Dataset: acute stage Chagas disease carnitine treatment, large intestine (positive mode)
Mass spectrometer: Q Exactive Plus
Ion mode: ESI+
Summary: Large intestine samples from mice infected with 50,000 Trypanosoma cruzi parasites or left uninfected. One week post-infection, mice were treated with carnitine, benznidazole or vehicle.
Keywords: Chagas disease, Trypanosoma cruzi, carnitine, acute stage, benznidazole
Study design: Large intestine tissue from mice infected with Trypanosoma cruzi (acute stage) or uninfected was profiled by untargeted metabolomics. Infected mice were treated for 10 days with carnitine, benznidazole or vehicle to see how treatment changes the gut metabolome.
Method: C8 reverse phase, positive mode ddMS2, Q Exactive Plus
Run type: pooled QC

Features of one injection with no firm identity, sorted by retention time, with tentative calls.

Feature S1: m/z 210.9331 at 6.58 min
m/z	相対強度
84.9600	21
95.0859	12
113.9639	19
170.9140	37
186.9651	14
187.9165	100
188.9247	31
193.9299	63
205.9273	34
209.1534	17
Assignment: Reads as inorganic or metal-containing ion. This scan alone may not settle the call.

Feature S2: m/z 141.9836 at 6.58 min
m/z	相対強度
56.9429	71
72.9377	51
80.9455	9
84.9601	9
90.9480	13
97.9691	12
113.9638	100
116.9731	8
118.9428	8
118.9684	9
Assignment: Reads as inorganic or metal-containing ion.

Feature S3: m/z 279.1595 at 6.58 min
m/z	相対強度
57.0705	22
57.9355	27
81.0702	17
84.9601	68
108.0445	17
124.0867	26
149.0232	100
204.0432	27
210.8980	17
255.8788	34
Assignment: Ion C16H23O4+, likely [M+H]+ of C16H22O4; structure open. Some main peaks are unassigned, so the spectrum may be mixed.

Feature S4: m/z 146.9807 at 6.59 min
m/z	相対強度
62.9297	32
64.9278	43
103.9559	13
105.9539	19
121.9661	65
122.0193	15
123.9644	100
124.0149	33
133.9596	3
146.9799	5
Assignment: Reads as inorganic or metal-containing ion.

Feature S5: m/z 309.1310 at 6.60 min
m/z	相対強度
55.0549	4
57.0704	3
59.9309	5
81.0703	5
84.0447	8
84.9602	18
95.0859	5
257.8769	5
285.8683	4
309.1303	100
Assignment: Fragments with one fitting formula: 95.0859 C7H11+, 84.0447 C4H6NO+, 81.0703 C6H9+, 57.0704 C4H9+, 55.0549 C4H7+. Possible markers: 84.0447 (glutamate or glutamine fragment).

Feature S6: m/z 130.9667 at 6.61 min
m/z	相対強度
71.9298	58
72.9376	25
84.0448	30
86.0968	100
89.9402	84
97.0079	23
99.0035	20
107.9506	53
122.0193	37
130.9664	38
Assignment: Likely iron adduct ion: FeC2H5NO2+.

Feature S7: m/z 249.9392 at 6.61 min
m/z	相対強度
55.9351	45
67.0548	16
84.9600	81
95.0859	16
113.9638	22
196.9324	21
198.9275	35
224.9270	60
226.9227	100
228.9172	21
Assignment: Reads as inorganic or metal-containing ion.

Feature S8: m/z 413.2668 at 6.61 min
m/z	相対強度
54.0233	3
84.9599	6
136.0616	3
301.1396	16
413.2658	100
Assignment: Ion formula probably C24H38NaO4+.

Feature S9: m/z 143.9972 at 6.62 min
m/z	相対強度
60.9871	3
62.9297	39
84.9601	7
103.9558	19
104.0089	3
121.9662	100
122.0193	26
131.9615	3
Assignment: Reads as inorganic or metal-containing ion. This scan alone may not settle the call.

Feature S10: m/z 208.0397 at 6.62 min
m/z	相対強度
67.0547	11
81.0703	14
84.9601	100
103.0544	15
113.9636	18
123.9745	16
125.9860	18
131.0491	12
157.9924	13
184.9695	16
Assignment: Reads as inorganic or metal-containing ion. This scan alone may not settle the call.

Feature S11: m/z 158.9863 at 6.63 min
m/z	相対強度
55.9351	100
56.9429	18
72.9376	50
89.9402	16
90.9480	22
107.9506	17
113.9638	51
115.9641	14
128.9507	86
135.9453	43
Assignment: Reads as inorganic or metal-containing ion.

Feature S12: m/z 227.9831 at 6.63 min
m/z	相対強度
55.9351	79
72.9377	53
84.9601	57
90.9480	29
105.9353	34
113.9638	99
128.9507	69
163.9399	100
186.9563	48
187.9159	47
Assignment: Reads as inorganic or metal-containing ion.

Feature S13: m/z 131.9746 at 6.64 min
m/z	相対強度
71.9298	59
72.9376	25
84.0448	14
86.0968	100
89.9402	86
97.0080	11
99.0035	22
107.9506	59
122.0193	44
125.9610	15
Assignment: Unknown.

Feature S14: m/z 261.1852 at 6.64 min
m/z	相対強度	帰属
56.9655	4
57.0706	46	C4H9+
84.9601	19
163.1115	4	C11H15O+ (loss of C6H10O)
163.9075	4
205.1219	11	C13H17O2+ (loss of C4H8)
219.8974	9
237.9079	28
259.1688	4
261.1843	100	C17H25O2+ precursor
Assignment: Composition C17H25O2+; not identified further. This scan alone may not settle the call.
Candidates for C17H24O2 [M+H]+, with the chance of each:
  CC(=O)c1cc(C(C)(C)C)c(C=O)c(C(C)(C)C)c1 (in silico) (0.08)
  3-(3,5-ditert-butyl-4-hydroxyphenyl)prop-1-en-1-one, CC(C)(C)c1cc(CC=C=O)cc(C(C)(C)C)c1O (0.06)
  none of these (0.86)

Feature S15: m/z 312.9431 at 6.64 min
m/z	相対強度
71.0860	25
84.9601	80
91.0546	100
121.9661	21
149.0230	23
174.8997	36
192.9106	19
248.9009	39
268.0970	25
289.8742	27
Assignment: Reads as inorganic or metal-containing ion. This scan alone may not settle the call.
